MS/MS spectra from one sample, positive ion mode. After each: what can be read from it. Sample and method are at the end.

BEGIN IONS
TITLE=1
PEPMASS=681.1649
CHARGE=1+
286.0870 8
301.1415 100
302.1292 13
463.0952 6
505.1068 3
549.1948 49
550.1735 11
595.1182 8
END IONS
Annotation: Candidate ion formulas, none certain: C22H39N2O18P2+ (95% of fragment height). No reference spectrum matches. It comes off at 48.4 min. Energy setting: 35.

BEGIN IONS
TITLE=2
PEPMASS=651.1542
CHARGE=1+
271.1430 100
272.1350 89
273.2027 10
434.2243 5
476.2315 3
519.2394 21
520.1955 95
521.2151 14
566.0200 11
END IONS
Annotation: Best ion formula, uncertain: C29H31O17+. This scan alone may not settle the call. Some main peaks are unassigned, so the spectrum may be mixed. It comes off at 48.0 min. Energy setting: 35.

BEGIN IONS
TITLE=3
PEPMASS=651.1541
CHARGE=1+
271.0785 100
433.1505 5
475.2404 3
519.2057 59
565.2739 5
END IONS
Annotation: Best ion formula, uncertain: C29H31O17+. This scan alone may not settle the call. Some main peaks are unassigned, so the spectrum may be mixed. It comes off at 47.9 min. Energy setting: 35.

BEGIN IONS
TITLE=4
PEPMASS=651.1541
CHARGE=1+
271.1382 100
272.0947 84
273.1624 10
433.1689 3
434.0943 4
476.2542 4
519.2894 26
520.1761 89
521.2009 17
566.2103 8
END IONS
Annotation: Best ion formula, uncertain: C29H31O17+. This scan alone may not settle the call. Some main peaks are unassigned, so the spectrum may be mixed. It comes off at 48.0 min. Energy setting: 35.

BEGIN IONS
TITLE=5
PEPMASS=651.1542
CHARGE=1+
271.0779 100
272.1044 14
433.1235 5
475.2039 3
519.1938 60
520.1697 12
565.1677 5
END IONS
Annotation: Best ion formula, uncertain: C29H31O17+. This scan alone may not settle the call. It comes off at 48.0 min. Energy setting: 35.

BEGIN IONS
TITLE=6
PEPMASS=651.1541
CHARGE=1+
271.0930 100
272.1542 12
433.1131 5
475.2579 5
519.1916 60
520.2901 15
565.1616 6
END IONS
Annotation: Best ion formula, uncertain: C29H31O17+. This scan alone may not settle the call. Some main peaks are unassigned, so the spectrum may be mixed. It comes off at 47.9 min. Energy setting: 35.

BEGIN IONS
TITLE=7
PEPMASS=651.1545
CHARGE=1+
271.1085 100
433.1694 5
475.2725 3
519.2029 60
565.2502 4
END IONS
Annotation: Candidate ion formulas, none certain: C21H37N2O17P2+ (86% of fragment height). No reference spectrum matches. It comes off at 48.2 min. Energy setting: 35.

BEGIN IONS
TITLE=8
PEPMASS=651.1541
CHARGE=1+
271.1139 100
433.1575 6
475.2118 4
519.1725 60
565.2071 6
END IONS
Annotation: Best ion formula, uncertain: C29H31O17+. This scan alone may not settle the call. It comes off at 48.0 min. Energy setting: 35.

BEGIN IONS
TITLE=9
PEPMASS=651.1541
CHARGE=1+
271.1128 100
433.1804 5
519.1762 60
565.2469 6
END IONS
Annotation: Best ion formula, uncertain: C29H31O17+. This scan alone may not settle the call. (p = 0.83). It comes off at 48.0 min. Energy setting: 35.
Peak formulas, by exact mass: 271.1128 C20H15O+
Structure candidates, most likely first: Apigenin 7-O-(6''-malonyl-apiosyl-glucoside), O=C(O)CC(=O)OCC1OC(OCC2OC(Oc3cc(O)c4c(=O)cc(-c5ccc(O)cc5)oc4c3)C(O)C(O)C2O)C(O)C1O as [M+H]+, p=13%; O=C(O)CC(=O)OCC1OC(Oc2cc3c(O)cc(O)cc3[o+]c2-c2ccc(O)cc2)C(OC2OCC(O)C(O)C2O)C(O)C1O as [M]+, p=5%; Malonylapiin, O=C(O)CC(=O)OCC1OC(Oc2cc(O)c3c(=O)cc(-c4ccc(O)cc4)oc3c2)C(OC2OCC(O)(CO)C2O)C(O)C1O as [M+H]+, p=5%; not listed, p=77%

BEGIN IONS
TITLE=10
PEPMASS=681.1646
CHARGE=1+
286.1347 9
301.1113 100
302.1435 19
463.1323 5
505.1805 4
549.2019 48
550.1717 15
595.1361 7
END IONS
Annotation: Candidate ion formulas, none certain: C24H34N4O17P+ (92% of fragment height). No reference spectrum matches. It comes off at 48.3 min. Energy setting: 35.

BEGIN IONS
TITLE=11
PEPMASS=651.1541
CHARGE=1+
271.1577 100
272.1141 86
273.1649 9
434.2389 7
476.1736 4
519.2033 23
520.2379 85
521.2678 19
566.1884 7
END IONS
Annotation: Best ion formula, uncertain: C29H31O17+. This scan alone may not settle the call. Some main peaks are unassigned, so the spectrum may be mixed. It comes off at 47.9 min. Energy setting: 35.

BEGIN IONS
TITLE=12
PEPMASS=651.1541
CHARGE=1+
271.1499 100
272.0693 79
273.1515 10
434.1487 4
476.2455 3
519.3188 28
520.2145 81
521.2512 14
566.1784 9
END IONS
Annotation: Best ion formula, uncertain: C29H31O17+. This scan alone may not settle the call. It comes off at 48.0 min. Energy setting: 35.

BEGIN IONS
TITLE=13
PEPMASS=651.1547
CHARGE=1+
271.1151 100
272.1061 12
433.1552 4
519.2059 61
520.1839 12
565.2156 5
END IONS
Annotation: Candidate ion formulas, none certain: C37H26F3N2O4S+ (90% of fragment height). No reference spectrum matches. It comes off at 48.3 min. Energy setting: 35.

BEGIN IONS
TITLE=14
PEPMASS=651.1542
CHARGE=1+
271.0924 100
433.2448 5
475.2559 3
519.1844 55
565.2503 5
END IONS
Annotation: Best ion formula, uncertain: C29H31O17+. This scan alone may not settle the call. Some main peaks are unassigned, so the spectrum may be mixed. It comes off at 48.0 min. Energy setting: 35.

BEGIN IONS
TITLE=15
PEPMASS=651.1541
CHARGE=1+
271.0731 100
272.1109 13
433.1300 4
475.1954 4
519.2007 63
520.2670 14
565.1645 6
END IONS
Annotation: Best ion formula, uncertain: C29H31O17+. This scan alone may not settle the call. It comes off at 48.0 min. Energy setting: 35.

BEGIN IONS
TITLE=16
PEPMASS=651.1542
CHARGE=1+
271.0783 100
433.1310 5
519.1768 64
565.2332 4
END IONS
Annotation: Candidate ion formulas, none certain: C21H37N2O17P2+ (89% of fragment height). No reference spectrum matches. It comes off at 48.3 min. Energy setting: 35.

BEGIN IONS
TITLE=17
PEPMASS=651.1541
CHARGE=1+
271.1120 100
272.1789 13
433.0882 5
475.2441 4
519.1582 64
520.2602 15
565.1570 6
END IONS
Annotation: Best ion formula, uncertain: C29H31O17+. This scan alone may not settle the call. (p = 0.83). It comes off at 48.0 min. Energy setting: 35.
Peak formulas, by exact mass: 565.1570 C26H29O14+; 271.1120 C20H15O+
Structure candidates, most likely first: Apigenin 7-O-(6''-malonyl-apiosyl-glucoside), O=C(O)CC(=O)OCC1OC(OCC2OC(Oc3cc(O)c4c(=O)cc(-c5ccc(O)cc5)oc4c3)C(O)C(O)C2O)C(O)C1O as [M+H]+, p=13%; O=C(O)CC(=O)OCC1OC(Oc2cc3c(O)cc(O)cc3[o+]c2-c2ccc(O)cc2)C(OC2OCC(O)C(O)C2O)C(O)C1O as [M]+, p=5%; Malonylapiin, O=C(O)CC(=O)OCC1OC(Oc2cc(O)c3c(=O)cc(-c4ccc(O)cc4)oc3c2)C(OC2OCC(O)(CO)C2O)C(O)C1O as [M+H]+, p=5%; not listed, p=77%

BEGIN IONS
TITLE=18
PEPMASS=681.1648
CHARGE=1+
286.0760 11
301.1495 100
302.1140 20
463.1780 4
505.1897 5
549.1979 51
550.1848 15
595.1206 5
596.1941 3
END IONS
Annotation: Candidate ion formulas, none certain: C24H34N4O17P+ (89% of fragment height). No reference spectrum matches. It comes off at 48.3 min. Energy setting: 35.

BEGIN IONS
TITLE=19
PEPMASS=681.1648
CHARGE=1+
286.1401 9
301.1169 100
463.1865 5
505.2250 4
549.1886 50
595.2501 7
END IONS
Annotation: Candidate ion formulas, none certain: C22H39N2O18P2+ (82% of fragment height). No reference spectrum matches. It comes off at 48.3 min. Energy setting: 35.

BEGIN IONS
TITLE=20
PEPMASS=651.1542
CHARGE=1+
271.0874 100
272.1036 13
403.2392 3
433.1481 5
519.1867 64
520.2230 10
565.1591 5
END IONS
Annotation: Best ion formula, uncertain: C29H31O17+. This scan alone may not settle the call. Some main peaks are unassigned, so the spectrum may be mixed. It comes off at 48.1 min. Energy setting: 35.

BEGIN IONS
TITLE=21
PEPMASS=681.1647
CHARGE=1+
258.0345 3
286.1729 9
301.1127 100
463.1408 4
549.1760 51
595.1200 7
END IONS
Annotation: Candidate ion formulas, none certain: C24H34N4O17P+ (92% of fragment height). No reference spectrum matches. It comes off at 48.2 min. Energy setting: 35.

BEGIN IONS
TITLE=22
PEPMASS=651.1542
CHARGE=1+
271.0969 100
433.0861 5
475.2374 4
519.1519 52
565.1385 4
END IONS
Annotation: Best ion formula, uncertain: C29H31O17+. This scan alone may not settle the call. (p = 0.83). It comes off at 48.0 min. Energy setting: 35.
Peak formulas, by exact mass: 519.1519 C25H27O12+; 271.0969 C16H15O4+
Structure candidates, most likely first: Apigenin 7-O-(6''-malonyl-apiosyl-glucoside), O=C(O)CC(=O)OCC1OC(OCC2OC(Oc3cc(O)c4c(=O)cc(-c5ccc(O)cc5)oc4c3)C(O)C(O)C2O)C(O)C1O as [M+H]+, p=13%; O=C(O)CC(=O)OCC1OC(Oc2cc3c(O)cc(O)cc3[o+]c2-c2ccc(O)cc2)C(OC2OCC(O)C(O)C2O)C(O)C1O as [M]+, p=5%; Malonylapiin, O=C(O)CC(=O)OCC1OC(Oc2cc(O)c3c(=O)cc(-c4ccc(O)cc4)oc3c2)C(OC2OCC(O)(CO)C2O)C(O)C1O as [M+H]+, p=5%; not listed, p=77%

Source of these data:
Listed for the study as a whole: Petroselinum crispum, blank sample
Mass spectrometer: LTQ-FT (Thermo Fisher Scientific)
Run details: tissue: root; cultivar: Paramount; organism: Petroselinum crispum; treatment: cultivation shelf grown, 34S labeled
Study: LC-MS analysis of parsley
Repository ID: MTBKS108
